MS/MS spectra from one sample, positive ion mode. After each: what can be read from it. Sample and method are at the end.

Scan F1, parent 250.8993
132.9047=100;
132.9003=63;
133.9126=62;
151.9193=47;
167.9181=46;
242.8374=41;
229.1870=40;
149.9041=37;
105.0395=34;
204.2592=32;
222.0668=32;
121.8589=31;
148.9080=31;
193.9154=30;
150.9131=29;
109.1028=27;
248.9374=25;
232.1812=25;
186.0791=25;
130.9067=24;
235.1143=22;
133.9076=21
Reads as inorganic or metal-containing ion. A better scan would help confirm this. Estimated probability 0.78. Retention 0.3 min. Collision energy 15.

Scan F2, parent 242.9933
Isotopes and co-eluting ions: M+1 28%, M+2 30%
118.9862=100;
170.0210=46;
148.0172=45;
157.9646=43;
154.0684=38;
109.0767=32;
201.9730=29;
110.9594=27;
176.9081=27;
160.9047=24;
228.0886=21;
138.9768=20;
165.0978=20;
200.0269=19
Reads as inorganic or metal-containing ion. A better scan would help confirm this. Estimated probability 0.78. Retention 0.6 min. Collision energy 15.

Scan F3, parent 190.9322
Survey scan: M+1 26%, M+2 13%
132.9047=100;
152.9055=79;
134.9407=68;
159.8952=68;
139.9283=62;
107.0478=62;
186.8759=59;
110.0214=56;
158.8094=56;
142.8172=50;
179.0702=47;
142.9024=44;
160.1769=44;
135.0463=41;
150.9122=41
Reads as inorganic or metal-containing ion. A better scan would help confirm this. Estimated probability 0.78. Retention 0.5 min. Collision energy 15.

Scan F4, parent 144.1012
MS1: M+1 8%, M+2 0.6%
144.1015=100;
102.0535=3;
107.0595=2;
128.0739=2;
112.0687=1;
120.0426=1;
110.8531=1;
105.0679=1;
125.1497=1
Best ion formula, uncertain: C7H14NO2+. A better scan would help confirm this. Retention 1.0 min. Collision energy 15.

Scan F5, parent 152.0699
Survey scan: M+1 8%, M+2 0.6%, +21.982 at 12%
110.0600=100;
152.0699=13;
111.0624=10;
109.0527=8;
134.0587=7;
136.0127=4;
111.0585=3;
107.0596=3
C8H10NO2+; most likely C8H9NO2 as [M+H]+. No structure assigned. A better scan would help confirm this. Estimated probability 0.81. Retention 0.9 min. Collision energy 15.

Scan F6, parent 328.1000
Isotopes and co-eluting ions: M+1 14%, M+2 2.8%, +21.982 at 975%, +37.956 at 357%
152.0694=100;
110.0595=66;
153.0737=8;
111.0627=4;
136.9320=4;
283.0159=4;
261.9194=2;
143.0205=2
Fragments: 152.0694 C8H10NO2+, 110.0595 C6H8NO+. [M+H]+ of C14H17NO8; a weak lead is Acetaminophen glucuronide, CC(=O)Nc1ccc(OC2OC(C(=O)O)C(O)C(O)C2O)cc1 or something close to it. Likely class: Organooxygen compounds. Estimated probability 0.70. Retention 0.9 min. Collision energy 15.
Ranked candidates for C14H17NO8 [M+H]+: Acetaminophen glucuronide, CC(=O)Nc1ccc(OC2OC(C(=O)O)C(O)C(O)C2O)cc1, p=70%; other, p=30%

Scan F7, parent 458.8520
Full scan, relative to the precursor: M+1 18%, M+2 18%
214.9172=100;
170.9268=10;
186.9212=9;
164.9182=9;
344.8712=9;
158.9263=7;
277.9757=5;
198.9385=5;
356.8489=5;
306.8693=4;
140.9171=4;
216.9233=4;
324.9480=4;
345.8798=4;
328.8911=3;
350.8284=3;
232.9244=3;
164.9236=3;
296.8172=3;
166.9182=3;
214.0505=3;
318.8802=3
Reads as inorganic or metal-containing ion. A better scan would help confirm this. Estimated probability 0.78. Retention 0.6 min. Collision energy 15.

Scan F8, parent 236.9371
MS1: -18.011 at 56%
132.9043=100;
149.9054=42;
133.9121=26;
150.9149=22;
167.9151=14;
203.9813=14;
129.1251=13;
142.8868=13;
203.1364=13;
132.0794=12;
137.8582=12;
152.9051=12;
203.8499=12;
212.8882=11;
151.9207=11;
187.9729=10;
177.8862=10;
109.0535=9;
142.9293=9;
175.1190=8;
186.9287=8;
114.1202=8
Reads as inorganic or metal-containing ion. A better scan would help confirm this. Estimated probability 0.78. Retention 0.4 min. Collision energy 15.

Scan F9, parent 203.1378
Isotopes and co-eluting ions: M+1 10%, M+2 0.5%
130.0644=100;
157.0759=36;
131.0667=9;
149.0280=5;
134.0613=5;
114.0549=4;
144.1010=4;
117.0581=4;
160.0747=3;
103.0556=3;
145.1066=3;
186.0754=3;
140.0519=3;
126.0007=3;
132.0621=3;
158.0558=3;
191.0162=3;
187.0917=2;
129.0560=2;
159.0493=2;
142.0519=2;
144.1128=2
Best ion formula, uncertain: C9H19N2O3+. A better scan would help confirm this. Much of the strong signal is not assigned to this ion. Retention 0.8 min. Collision energy 15.

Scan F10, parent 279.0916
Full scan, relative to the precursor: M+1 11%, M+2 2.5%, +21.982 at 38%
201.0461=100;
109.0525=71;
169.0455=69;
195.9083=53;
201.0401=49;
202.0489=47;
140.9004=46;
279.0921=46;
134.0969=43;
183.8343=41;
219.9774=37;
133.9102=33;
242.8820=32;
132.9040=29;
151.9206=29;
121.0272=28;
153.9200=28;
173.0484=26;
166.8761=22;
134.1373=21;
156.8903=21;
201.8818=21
Best ion formula, uncertain: C18H16OP+. A better scan would help confirm this. Much of the strong signal is not assigned to this ion. Retention 0.5 min. Collision energy 15.

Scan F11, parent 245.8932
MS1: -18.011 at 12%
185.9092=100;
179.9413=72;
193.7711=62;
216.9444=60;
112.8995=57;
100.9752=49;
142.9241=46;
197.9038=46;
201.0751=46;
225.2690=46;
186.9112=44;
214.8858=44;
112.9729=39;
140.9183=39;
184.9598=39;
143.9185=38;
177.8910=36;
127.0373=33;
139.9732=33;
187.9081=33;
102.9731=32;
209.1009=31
Reads as inorganic or metal-containing ion. A better scan would help confirm this. Estimated probability 0.78. Retention 0.5 min. Collision energy 15.

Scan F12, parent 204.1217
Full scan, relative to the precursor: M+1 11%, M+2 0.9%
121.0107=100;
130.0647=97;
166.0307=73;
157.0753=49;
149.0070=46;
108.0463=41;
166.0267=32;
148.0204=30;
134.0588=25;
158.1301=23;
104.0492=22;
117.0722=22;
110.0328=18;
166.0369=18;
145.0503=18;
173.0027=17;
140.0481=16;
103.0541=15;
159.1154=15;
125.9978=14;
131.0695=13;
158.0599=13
Best ion formula, uncertain: C9H18NO4+. A better scan would help confirm this. Much of the strong signal is not assigned to this ion. Retention 0.9 min. Collision energy 15.

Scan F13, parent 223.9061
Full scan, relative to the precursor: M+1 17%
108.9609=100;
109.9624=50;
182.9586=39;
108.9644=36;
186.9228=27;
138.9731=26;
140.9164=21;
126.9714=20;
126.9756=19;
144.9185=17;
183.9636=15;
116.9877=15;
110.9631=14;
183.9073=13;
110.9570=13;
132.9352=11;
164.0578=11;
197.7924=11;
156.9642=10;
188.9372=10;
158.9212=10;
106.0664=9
Reads as inorganic or metal-containing ion. A better scan would help confirm this. Estimated probability 0.78. Retention 0.6 min. Collision energy 15.

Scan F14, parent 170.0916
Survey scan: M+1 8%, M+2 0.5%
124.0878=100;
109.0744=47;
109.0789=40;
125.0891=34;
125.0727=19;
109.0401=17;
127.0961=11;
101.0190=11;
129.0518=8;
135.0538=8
Ion formula C7H12N3O2+; adduct and structure open. A better scan would help confirm this. Much of the strong signal is not assigned to this ion. Retention 0.7 min. Collision energy 15.

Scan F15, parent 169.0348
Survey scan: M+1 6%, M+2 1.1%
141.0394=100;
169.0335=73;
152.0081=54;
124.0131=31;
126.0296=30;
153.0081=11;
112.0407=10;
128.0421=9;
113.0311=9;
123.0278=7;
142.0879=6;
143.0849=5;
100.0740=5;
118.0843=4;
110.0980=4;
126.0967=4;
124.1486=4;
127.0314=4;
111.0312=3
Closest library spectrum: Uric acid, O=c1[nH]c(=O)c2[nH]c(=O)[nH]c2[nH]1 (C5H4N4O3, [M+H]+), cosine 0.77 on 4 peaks; too weak to name it. Formula candidates: C5H5N4O3+ (49% of fragment height). If right, neutral C5H4N4O3, [M+H]+. Under C5H5N4O3+: assigned ions: 141.0394 C4H5N4O2+, 126.0296 C4H4N3O2+, 124.0131 C4H2N3O2+. Losses from the precursor: NH3 to 152.0081, CO to 141.0394, HNCO to 126.0296, CH3NO to 124.0131. Retention 0.9 min. Collision energy 15.

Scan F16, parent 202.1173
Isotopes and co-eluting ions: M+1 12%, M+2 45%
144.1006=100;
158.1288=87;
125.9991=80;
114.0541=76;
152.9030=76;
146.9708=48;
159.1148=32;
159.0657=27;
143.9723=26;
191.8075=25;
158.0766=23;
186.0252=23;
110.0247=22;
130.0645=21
Losses from the precursor: CO2 to 158.1288. Retention 1.0 min. Collision energy 15.

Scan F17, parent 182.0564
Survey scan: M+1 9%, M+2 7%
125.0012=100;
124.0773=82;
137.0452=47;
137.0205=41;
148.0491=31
Best ion formula, uncertain: C7H13KNO2+. This ion alone may not settle the call. Much of the strong signal is not assigned to this ion. Retention 0.8 min. Collision energy 15.

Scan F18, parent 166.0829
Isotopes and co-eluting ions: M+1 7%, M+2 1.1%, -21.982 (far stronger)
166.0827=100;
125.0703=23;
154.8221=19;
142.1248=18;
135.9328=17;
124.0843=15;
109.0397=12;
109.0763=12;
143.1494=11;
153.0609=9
Best ion formula, uncertain: C7H13NNaO2+. A better scan would help confirm this. Much of the strong signal is not assigned to this ion. Retention 0.7 min. Collision energy 15.

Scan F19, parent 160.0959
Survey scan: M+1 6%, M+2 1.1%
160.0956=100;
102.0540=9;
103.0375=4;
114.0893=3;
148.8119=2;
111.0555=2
Best ion formula, uncertain: C7H14NO3+. Retention 0.7 min. Collision energy 15.

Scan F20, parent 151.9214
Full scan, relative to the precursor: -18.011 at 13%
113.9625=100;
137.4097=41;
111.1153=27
Reads as inorganic or metal-containing ion. A better scan would help confirm this. Estimated probability 0.78. Retention 0.4 min. Collision energy 15.

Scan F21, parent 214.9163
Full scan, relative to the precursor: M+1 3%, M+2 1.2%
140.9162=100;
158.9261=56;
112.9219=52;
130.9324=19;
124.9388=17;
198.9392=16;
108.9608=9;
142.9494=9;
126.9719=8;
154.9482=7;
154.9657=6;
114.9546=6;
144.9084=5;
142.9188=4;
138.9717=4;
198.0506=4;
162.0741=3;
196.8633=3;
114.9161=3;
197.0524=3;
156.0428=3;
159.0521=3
Reads as inorganic or metal-containing ion. Estimated probability 0.80. Retention 0.6 min. Collision energy 15.

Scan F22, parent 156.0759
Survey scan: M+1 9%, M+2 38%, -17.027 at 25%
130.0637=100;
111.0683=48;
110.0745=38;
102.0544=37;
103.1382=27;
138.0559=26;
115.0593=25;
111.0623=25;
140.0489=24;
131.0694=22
Best ion formula, uncertain: C6H10N3O2+. Possibly formed in the source. Much of the strong signal is not assigned to this ion. Retention 0.8 min. Collision energy 15.

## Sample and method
Instrument: Waters SYNAPT G2-S
